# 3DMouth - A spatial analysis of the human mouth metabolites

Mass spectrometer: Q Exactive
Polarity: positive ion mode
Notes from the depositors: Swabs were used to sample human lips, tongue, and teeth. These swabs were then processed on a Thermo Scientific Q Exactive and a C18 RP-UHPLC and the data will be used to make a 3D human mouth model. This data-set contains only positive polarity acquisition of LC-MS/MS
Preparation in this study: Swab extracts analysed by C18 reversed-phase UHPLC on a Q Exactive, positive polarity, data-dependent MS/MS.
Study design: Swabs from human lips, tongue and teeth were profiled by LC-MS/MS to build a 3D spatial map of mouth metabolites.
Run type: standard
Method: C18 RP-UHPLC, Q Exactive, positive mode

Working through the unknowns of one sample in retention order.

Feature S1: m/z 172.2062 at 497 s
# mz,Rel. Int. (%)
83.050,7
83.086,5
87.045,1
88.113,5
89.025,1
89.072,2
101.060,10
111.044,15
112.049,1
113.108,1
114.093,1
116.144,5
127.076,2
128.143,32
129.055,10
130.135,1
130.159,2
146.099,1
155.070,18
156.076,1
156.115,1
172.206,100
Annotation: Ion formula probably C11H26N+. The call may need more than this one scan.

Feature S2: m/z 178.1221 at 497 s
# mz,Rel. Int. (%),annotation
81.071,2,
88.023,2,
91.055,16,C7H7+ (loss of C4H9NO)
92.059,1,
95.062,2,
95.087,2,C7H11+ (loss of C4H5NO)
96.938,1,
110.073,2,
116.974,4,
119.049,47,C8H7O+ (loss of C3H9N)
120.054,5,
121.067,2,C8H9O+ (loss of C3H7N)
132.103,1,
132.961,2,
136.087,3,
137.082,8,
138.104,2,
139.989,1,
142.969,1,
155.935,2,
155.977,9,
178.122,100,C11H16NO+ precursor
Annotation: The ion is C11H16NO+. A better scan would help confirm this.

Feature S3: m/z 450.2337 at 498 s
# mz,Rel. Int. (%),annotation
83.050,5,C5H7O+
90.977,2,
111.044,12,C6H7O2+
127.075,3,
129.055,3,
155.070,100,C8H11O3+
156.074,10,
173.081,23,C8H13O4+
174.084,2,
199.097,3,
217.107,17,C10H17O5+
218.110,2,
261.133,3,
345.154,2,
389.180,10,C18H29O9+ (loss of C2H7NO)
390.184,3,
433.207,75,C20H33O10+ (loss of NH3)
434.210,20,
435.212,3,
Annotation: [M+NH4]+ of C20H32O10, probably 1,4,7,14,17,20-hexaoxacyclohexacosane-8,13,21,26-tetrone, O=C1CCCCC(=O)OCCOCCOC(=O)CCCCC(=O)OCCOCCO1.
Ranked candidates for C20H32O10 [M+NH4]+: 1,4,7,14,17,20-hexaoxacyclohexacosane-8,13,21,26-tetrone, O=C1CCCCC(=O)OCCOCCOC(=O)CCCCC(=O)OCCOCCO1 (74%) | other (26%)

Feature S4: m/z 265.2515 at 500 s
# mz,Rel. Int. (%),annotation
79.055,7,C6H7+ (loss of C12H26O)
81.071,57,C6H9+ (loss of C12H24O)
83.087,52,C6H11+ (loss of C12H22O)
85.098,6,
85.103,31,C6H13+ (loss of C12H20O)
93.071,17,C7H9+ (loss of C11H24O)
95.086,100,C7H11+ (loss of C11H22O)
97.066,7,C6H9O+ (loss of C12H24)
97.103,29,C7H13+ (loss of C11H20O)
98.986,22,
107.086,9,C8H11+ (loss of C10H22O)
109.101,72,C8H13+ (loss of C10H20O)
111.082,8,C7H11O+ (loss of C11H22)
111.118,26,C8H15+ (loss of C10H18O)
121.103,23,C9H13+ (loss of C9H20O)
123.118,29,C9H15+ (loss of C9H18O)
135.118,28,C10H15+ (loss of C8H18O)
137.134,21,C10H17+ (loss of C8H16O)
149.134,21,C11H17+ (loss of C7H16O)
153.129,6,C10H17O+ (loss of C8H16)
172.182,6,
192.913,9,
210.923,8,
220.909,66,
238.919,12,
247.246,30,
249.188,10,
265.253,76,C18H33O+ precursor
Annotation: Ion formula probably C18H33O+. A better scan would help confirm this.

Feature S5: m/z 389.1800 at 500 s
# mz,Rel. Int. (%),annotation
83.050,8,C5H7O+
83.087,3,
101.061,3,
111.046,16,C6H7O2+
113.061,3,
127.075,6,C7H11O2+
129.056,4,C6H9O3+
149.023,97,C8H5O3+
155.070,100,C8H11O3+
156.074,11,
167.036,10,
173.081,31,C8H13O4+
174.086,3,
184.892,3,
199.099,3,
217.110,16,
261.138,3,
331.122,3,
345.139,16,
363.149,4,
389.181,38,C18H29O9+ precursor
Annotation: [M+H]+ of C18H28O9; best candidate, uncertain: 1,4,7,14,17-pentaoxacyclotricosane-8,13,18,23-tetrone, O=C1CCCCC(=O)OCCOC(=O)CCCCC(=O)OCCOCCO1.
Ranked candidates for C18H28O9 [M+H]+: 1,4,7,14,17-pentaoxacyclotricosane-8,13,18,23-tetrone, O=C1CCCCC(=O)OCCOC(=O)CCCCC(=O)OCCOCCO1 (64%) | other (36%)

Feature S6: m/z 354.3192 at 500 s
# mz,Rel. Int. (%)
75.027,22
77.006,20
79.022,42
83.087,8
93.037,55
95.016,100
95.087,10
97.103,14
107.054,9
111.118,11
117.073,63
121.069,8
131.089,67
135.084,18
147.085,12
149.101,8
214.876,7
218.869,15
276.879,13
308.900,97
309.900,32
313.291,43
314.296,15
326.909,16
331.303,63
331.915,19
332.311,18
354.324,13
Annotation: Fragments with one fitting formula: 111.118 C8H15+, 97.103 C7H13+, 95.087 C7H11+, 83.087 C6H11+. No formula scored well. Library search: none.

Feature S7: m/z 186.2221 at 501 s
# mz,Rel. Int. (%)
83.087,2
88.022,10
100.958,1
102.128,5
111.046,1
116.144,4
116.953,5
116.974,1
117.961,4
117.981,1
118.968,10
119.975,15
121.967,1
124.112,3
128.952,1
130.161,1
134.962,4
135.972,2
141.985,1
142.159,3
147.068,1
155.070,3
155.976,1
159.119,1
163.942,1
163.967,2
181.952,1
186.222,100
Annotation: Ion formula probably C12H28N+. A better scan would help confirm this.

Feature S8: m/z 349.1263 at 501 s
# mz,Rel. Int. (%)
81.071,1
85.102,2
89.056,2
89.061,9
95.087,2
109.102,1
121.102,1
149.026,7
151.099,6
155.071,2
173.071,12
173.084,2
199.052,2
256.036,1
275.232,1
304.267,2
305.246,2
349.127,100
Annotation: Fragments with one fitting formula: 121.102 C9H13+, 109.102 C8H13+, 95.087 C7H11+, 89.061 C4H9O2+, 85.102 C6H13+, 81.071 C6H9+. Possible markers: 89.061 (polyethylene glycol unit). No formula scored well. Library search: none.
